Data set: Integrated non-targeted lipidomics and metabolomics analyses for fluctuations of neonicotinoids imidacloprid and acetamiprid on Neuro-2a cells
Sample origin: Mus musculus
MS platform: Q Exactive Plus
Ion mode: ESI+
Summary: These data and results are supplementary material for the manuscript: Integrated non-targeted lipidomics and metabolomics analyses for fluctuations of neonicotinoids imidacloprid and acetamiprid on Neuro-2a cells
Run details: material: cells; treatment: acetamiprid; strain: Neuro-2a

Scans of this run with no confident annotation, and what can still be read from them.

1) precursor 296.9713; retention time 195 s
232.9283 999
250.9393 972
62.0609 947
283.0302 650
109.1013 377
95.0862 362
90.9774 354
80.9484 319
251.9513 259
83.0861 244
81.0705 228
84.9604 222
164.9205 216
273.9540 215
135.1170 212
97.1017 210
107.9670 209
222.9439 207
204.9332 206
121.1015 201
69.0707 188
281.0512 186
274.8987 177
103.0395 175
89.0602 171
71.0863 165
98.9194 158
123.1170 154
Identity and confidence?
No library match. No formula scored well. Mass differences fit CH3NO to 251.9513. Fragments with one fitting formula: 95.0862 C7H11+, 89.0602 C4H9O2+, 83.0861 C6H11+, 81.0705 C6H9+, 71.0863 C5H11+, 69.0707 C5H9+, 62.0609 C2H8NO+. Often a marker: 89.0602 (polyethylene glycol unit); isomers are possible.

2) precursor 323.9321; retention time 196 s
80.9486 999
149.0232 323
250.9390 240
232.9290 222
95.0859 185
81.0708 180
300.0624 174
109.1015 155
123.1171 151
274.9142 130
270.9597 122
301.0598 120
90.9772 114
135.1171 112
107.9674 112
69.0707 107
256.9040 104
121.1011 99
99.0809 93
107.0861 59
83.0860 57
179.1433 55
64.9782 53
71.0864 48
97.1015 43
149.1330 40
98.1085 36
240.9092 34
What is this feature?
Likely inorganic or metal-containing ion. A better scan would help confirm this.

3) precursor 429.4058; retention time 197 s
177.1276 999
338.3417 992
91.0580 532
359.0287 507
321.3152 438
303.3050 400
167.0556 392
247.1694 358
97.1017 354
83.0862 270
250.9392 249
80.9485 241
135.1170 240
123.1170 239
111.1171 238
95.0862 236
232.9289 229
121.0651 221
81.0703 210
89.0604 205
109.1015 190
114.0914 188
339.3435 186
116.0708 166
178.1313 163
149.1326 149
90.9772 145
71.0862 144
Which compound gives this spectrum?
Ion formula probably C25H53N2O3+. A better scan would help confirm this.
Peak assignments: 71.0862 C5H11+; 81.0703 C6H9+; 83.0862 C6H11+; 95.0862 C7H11+; 97.1017 C7H13+; 109.1015 C8H13+; 111.1171 C8H15+; 114.0914 C6H12NO+; 116.0708 C5H10NO2+; 121.0651 C8H9O+; 135.1170 C10H15+; 149.1326 C11H17+; 177.1276 C12H17O+; 303.3050 C22H39+; 321.3152 C22H41O+; 338.3417 C22H44NO+ loss of C3H9NO2
